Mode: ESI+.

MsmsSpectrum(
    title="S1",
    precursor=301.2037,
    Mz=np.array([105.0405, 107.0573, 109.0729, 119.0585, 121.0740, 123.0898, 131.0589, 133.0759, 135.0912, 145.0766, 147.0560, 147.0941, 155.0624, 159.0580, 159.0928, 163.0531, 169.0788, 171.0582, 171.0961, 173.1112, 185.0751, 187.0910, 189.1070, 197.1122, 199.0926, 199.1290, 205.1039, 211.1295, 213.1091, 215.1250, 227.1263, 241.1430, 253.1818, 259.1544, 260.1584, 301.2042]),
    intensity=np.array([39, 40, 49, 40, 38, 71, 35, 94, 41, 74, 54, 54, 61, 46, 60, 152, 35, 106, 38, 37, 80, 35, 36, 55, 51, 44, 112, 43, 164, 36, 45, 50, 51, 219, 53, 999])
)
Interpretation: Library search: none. No confident formula. Low-mass fragments fit 135.0912 C8H11N2+, 133.0759 C8H9N2+. tR 5.1 min.

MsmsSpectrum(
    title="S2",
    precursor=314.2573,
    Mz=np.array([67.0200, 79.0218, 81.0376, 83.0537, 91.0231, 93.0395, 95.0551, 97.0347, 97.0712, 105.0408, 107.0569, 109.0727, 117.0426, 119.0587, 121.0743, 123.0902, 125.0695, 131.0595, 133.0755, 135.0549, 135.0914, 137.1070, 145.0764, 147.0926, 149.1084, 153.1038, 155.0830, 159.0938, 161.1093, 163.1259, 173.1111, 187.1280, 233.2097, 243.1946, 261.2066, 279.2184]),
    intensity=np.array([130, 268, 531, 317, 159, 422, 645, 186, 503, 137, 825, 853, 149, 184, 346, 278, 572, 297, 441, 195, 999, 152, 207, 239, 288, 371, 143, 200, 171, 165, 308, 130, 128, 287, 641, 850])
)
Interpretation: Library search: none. No confident formula. Neutral losses: H2O + NH3 to 279.2184. Low-mass fragments fit 137.1070 C8H13N2+, 135.0914 C8H11N2+, 133.0755 C8H9N2+. tR 5.4 min.

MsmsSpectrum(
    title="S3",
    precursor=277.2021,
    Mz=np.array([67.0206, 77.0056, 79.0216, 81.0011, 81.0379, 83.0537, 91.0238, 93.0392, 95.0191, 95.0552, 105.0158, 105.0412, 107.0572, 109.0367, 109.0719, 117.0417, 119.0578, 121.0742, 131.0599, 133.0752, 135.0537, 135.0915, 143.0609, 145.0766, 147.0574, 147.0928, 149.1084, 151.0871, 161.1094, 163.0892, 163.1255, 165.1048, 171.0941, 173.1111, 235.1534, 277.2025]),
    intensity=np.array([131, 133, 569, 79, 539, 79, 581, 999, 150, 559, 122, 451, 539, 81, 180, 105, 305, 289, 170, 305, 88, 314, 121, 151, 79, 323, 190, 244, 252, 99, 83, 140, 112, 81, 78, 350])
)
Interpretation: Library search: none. No confident formula. Low-mass fragments fit 151.0871 C8H11N2O+, 135.0915 C8H11N2+, 133.0752 C8H9N2+, 131.0599 C8H7N2+. tR 5.2 min.

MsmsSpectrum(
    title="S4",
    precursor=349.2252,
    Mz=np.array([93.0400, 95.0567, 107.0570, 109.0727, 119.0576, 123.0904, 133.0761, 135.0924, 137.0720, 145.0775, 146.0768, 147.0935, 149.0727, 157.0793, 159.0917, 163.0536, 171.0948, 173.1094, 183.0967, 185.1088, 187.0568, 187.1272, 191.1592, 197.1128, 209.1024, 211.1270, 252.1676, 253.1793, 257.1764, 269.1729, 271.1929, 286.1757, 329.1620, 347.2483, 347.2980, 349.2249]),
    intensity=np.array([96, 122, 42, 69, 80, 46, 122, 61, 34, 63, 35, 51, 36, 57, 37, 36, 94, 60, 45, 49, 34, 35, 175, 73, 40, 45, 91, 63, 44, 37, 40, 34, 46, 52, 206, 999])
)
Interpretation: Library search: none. No confident formula. Low-mass fragments fit 159.0917 C10H11N2+, 133.0761 C8H9N2+. Possible markers: 159.0917 (tryptophan immonium). tR 5.1 min.

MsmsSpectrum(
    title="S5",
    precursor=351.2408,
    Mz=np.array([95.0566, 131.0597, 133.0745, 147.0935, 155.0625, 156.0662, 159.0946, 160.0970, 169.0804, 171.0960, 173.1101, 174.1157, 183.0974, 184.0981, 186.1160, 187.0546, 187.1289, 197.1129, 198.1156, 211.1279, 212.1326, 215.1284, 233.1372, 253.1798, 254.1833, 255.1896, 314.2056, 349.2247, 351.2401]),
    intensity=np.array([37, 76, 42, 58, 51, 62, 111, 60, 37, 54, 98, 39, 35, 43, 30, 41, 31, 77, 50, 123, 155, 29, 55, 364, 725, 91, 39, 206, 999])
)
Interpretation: Tentative composition C21H32N2NaO+. Another ion of the same compound would help confirm this. tR 5.3 min.

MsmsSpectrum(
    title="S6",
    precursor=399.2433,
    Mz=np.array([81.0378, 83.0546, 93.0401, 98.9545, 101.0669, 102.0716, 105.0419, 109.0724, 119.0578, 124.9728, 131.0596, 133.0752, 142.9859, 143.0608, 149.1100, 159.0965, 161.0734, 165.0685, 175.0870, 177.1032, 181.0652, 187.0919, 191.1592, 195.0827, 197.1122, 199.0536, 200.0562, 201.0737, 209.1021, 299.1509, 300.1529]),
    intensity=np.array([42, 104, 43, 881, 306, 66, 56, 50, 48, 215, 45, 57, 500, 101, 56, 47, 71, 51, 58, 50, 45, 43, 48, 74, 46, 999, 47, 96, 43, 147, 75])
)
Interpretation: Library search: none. No confident formula. Low-mass fragments fit 143.0608 C9H7N2+, 133.0752 C8H9N2+. tR 5.2 min.

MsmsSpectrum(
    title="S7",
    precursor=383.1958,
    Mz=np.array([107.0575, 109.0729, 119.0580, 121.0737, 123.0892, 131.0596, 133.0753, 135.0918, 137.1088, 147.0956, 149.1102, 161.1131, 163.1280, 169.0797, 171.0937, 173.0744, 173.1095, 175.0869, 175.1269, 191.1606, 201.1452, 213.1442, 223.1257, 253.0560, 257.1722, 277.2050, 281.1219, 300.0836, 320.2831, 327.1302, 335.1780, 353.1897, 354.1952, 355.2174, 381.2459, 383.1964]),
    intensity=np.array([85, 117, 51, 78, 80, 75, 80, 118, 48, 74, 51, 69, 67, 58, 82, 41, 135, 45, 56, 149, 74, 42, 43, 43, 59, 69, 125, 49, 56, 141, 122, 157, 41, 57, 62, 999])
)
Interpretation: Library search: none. No confident formula. Low-mass fragments fit 135.0918 C8H11N2+, 133.0753 C8H9N2+, 131.0596 C8H7N2+. tR 5.3 min.

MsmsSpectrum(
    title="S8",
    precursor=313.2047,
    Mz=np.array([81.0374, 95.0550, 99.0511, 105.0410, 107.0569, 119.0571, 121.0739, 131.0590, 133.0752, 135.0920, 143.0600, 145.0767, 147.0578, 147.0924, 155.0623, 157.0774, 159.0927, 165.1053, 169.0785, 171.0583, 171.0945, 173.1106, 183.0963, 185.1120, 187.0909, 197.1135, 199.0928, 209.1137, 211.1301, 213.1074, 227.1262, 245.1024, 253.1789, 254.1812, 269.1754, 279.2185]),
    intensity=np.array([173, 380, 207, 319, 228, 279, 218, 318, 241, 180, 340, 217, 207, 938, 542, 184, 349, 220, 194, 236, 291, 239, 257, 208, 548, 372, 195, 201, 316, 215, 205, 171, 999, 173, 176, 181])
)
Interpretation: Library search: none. No confident formula. Low-mass fragments fit 135.0920 C8H11N2+. tR 5.3 min.

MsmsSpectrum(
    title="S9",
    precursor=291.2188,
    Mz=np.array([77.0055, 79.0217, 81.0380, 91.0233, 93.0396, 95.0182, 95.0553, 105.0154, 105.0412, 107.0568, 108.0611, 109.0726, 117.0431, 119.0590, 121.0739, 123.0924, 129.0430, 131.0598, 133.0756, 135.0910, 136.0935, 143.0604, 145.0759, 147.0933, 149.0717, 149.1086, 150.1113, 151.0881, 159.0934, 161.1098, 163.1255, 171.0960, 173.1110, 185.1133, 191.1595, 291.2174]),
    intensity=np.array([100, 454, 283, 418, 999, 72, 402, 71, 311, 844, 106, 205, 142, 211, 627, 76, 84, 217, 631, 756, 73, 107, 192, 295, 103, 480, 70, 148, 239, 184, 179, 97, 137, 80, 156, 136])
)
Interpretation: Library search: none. No confident formula. Low-mass fragments fit 145.0759 C9H9N2+, 135.0910 C8H11N2+, 133.0756 C8H9N2+, 131.0598 C8H7N2+, 123.0924 C7H11N2+. tR 5.4 min.

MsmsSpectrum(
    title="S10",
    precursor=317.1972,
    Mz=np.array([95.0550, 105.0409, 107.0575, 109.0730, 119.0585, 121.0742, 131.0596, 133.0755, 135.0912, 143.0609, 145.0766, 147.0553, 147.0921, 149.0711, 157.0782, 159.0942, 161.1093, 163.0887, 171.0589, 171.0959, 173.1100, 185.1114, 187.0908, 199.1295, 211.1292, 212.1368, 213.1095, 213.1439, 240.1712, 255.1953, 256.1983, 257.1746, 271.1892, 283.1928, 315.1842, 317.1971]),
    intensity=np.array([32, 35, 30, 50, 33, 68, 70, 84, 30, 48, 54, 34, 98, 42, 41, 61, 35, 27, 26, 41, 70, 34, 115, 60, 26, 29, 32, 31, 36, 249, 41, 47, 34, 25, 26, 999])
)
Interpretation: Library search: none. No confident formula. Neutral losses: C2H4O2 to 257.1746. Low-mass fragments fit 147.0921 C9H11N2+, 143.0609 C9H7N2+, 135.0912 C8H11N2+, 133.0755 C8H9N2+, 131.0596 C8H7N2+. tR 5.2 min.

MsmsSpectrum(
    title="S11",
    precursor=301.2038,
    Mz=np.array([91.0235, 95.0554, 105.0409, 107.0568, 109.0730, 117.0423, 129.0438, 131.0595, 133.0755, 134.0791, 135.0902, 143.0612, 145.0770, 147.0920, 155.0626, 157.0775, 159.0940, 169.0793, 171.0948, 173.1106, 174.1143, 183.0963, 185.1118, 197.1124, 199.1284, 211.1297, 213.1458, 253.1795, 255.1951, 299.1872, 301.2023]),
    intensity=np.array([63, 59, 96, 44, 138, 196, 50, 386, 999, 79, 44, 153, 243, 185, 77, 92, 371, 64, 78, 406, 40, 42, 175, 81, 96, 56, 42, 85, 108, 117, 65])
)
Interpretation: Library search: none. No confident formula. Low-mass fragments fit 147.0920 C9H11N2+. tR 5.5 min.

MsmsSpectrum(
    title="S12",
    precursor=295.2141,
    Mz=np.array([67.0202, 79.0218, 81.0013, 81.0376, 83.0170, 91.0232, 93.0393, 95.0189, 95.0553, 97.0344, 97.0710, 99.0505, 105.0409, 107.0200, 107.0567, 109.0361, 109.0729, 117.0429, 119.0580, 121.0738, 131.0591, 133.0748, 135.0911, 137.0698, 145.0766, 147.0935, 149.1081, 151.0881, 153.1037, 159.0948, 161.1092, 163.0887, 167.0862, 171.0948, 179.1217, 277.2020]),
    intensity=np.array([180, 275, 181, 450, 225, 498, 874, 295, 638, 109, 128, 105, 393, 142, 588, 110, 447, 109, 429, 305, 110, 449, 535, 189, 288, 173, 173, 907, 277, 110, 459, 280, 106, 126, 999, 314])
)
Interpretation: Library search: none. No confident formula. Neutral losses: H2O to 277.2020. Low-mass fragments fit 135.0911 C8H11N2+. tR 5.1 min.

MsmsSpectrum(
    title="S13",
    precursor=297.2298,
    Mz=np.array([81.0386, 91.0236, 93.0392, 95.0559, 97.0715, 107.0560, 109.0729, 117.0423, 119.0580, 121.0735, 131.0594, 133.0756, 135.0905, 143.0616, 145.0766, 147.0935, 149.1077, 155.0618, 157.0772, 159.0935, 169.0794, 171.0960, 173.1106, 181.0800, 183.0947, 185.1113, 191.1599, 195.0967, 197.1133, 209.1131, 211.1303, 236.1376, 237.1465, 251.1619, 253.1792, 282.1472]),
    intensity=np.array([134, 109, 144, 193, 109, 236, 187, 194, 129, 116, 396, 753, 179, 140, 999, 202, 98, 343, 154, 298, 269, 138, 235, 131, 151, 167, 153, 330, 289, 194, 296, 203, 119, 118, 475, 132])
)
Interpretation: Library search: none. No confident formula. Low-mass fragments fit 149.1077 C9H13N2+, 133.0756 C8H9N2+. tR 5.4 min.

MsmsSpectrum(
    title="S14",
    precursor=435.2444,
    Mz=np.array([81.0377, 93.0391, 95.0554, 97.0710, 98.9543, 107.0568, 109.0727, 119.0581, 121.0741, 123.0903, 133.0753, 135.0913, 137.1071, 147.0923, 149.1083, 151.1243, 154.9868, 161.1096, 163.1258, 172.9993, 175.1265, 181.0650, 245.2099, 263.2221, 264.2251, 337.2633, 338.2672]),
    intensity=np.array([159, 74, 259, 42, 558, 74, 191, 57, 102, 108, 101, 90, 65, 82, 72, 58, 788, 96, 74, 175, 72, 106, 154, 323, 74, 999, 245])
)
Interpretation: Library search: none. No confident formula. Low-mass fragments fit 137.1071 C8H13N2+, 135.0913 C8H11N2+, 133.0753 C8H9N2+. tR 5.0 min.

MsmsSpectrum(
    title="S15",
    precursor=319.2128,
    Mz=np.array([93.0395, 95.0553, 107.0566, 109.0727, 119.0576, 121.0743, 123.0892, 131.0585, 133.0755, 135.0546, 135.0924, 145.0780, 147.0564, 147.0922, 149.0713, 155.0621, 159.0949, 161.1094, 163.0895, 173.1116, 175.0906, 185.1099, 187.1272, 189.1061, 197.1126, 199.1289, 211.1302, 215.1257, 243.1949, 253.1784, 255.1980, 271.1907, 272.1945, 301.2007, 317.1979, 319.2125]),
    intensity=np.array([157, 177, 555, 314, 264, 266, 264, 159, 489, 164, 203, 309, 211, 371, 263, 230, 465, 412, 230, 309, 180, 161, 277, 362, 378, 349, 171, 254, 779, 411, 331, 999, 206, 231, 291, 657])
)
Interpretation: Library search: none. Ranked ion formulas (unconfirmed): C17H27N4O2+, score 0.08. Neutral losses: H2O to 301.2007. Low-mass fragments fit 133.0755 C8H9N2+. tR 5.0 min.

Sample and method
Organism or sample type: Asterophora lycoperdoides
Instrument: impact HD
Sample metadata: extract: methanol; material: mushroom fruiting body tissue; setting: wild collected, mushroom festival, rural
Data set: Mount Pisgah Mushrooms 2019 Samples
Tags: Mushrooms, Mount Pisgah
